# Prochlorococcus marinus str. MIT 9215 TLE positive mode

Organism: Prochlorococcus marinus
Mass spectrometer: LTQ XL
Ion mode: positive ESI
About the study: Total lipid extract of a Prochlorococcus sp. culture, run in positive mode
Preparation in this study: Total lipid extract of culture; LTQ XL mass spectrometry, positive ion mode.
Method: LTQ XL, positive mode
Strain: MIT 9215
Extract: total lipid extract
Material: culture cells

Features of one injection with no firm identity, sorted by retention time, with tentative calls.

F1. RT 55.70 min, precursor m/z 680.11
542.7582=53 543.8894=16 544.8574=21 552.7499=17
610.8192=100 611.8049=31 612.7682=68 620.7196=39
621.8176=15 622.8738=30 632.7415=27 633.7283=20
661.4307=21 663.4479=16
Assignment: Reads as inorganic or metal-containing ion.

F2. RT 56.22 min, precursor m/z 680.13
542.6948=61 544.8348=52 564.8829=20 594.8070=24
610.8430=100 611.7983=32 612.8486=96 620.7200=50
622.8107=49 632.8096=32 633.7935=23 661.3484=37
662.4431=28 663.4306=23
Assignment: Reads as inorganic or metal-containing ion.

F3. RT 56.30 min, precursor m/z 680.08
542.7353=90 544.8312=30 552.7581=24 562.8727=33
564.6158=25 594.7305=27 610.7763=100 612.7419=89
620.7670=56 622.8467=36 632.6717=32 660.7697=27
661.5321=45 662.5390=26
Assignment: Reads as inorganic or metal-containing ion.

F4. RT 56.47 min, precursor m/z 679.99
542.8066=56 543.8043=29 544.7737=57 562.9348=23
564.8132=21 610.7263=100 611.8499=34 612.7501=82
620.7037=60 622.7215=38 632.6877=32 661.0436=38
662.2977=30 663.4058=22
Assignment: Reads as inorganic or metal-containing ion.

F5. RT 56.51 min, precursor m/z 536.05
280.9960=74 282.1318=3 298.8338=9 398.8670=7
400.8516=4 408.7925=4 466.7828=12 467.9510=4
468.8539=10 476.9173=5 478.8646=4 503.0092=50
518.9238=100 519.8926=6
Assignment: Reads as inorganic or metal-containing ion.

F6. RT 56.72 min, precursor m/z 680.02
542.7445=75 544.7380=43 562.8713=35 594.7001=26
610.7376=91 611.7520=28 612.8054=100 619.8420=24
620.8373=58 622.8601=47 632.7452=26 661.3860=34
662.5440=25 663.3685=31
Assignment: Reads as inorganic or metal-containing ion.

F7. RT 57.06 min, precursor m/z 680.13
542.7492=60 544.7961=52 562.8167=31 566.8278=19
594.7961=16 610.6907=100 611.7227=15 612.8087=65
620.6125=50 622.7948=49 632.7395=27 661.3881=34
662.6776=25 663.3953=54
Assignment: Reads as inorganic or metal-containing ion.

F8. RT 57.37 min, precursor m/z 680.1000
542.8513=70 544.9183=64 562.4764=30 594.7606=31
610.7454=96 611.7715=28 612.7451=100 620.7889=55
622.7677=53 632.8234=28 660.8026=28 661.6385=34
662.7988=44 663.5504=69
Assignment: Reads as inorganic or metal-containing ion.

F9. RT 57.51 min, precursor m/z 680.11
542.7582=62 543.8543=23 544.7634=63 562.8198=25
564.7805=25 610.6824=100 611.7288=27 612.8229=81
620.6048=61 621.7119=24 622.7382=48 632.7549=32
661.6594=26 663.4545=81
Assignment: Reads as inorganic or metal-containing ion.

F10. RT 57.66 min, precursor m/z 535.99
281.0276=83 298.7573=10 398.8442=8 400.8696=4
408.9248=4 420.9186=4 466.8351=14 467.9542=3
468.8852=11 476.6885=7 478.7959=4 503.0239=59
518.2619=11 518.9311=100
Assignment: Reads as inorganic or metal-containing ion.

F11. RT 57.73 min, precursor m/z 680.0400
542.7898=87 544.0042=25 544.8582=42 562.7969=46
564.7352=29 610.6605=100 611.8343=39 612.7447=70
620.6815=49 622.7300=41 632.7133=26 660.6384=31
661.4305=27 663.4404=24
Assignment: Reads as inorganic or metal-containing ion.

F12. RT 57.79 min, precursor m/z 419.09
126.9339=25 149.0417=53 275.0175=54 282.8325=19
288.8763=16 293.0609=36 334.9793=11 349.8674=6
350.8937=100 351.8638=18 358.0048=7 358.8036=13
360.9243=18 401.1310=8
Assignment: Reads as inorganic or metal-containing ion.

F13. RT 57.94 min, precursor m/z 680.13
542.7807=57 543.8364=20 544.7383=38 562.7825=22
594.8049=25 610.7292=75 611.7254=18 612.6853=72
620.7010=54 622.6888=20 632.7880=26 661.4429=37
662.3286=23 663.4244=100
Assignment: Reads as inorganic or metal-containing ion.

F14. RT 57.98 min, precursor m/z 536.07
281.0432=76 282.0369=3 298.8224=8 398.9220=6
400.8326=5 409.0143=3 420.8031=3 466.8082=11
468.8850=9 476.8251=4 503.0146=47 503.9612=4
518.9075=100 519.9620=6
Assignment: Reads as inorganic or metal-containing ion.

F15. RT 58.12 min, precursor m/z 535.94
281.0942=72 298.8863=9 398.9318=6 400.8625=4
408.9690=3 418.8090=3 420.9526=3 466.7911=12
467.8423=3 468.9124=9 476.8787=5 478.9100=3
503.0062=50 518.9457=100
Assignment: Reads as inorganic or metal-containing ion.

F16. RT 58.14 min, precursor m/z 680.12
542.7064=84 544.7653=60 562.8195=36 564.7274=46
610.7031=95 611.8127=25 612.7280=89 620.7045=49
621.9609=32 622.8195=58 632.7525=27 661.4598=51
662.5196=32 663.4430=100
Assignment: Reads as inorganic or metal-containing ion.

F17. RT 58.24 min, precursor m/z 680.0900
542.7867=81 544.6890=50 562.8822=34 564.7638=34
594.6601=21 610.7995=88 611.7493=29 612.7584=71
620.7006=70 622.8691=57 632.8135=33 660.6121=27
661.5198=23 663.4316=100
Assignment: Reads as inorganic or metal-containing ion.

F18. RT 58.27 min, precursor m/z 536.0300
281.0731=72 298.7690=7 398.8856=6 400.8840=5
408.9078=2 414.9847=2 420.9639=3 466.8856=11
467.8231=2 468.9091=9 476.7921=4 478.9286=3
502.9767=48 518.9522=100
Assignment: Reads as inorganic or metal-containing ion.

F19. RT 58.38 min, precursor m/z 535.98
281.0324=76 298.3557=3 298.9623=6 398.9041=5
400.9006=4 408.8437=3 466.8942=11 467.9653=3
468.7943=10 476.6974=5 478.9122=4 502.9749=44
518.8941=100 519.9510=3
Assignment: Reads as inorganic or metal-containing ion.

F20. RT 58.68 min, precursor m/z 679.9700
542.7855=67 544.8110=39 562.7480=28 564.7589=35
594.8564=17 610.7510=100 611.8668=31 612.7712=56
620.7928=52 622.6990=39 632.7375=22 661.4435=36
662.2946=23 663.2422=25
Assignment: Reads as inorganic or metal-containing ion.

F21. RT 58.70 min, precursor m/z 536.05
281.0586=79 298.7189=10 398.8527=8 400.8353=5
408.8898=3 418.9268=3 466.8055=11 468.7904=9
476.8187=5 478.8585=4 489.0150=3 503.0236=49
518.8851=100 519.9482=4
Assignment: Reads as inorganic or metal-containing ion.

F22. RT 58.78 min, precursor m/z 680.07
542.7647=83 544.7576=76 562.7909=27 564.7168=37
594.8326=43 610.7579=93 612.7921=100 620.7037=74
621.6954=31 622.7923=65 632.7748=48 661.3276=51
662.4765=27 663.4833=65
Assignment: Reads as inorganic or metal-containing ion.

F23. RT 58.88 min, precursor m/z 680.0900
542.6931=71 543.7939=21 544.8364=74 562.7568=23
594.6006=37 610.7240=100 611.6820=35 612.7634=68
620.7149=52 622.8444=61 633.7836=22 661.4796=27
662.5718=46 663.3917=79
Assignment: Reads as inorganic or metal-containing ion.

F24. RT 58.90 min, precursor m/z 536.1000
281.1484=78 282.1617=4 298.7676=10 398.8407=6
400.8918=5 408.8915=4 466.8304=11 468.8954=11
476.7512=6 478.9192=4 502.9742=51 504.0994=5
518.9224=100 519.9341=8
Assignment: Reads as inorganic or metal-containing ion.

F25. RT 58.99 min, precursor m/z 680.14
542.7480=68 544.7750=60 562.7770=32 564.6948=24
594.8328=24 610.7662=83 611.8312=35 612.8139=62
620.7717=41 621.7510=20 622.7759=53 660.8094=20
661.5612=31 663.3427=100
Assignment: Reads as inorganic or metal-containing ion.

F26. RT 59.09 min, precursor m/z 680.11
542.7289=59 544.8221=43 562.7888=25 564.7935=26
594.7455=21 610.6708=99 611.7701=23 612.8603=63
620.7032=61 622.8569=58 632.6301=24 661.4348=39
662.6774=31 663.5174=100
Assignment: Reads as inorganic or metal-containing ion.

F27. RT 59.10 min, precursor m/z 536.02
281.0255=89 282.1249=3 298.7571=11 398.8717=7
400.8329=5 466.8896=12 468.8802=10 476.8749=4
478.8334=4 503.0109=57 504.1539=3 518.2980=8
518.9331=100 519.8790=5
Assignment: Reads as inorganic or metal-containing ion.

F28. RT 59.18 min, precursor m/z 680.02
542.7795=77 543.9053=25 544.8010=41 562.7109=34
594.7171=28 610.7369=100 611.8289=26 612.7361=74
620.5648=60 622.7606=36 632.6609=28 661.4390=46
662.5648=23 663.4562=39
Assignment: Reads as inorganic or metal-containing ion.

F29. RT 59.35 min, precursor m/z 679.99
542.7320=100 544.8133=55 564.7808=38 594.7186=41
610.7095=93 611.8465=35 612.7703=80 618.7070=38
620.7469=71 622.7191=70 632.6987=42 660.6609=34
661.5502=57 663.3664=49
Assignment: Reads as inorganic or metal-containing ion.
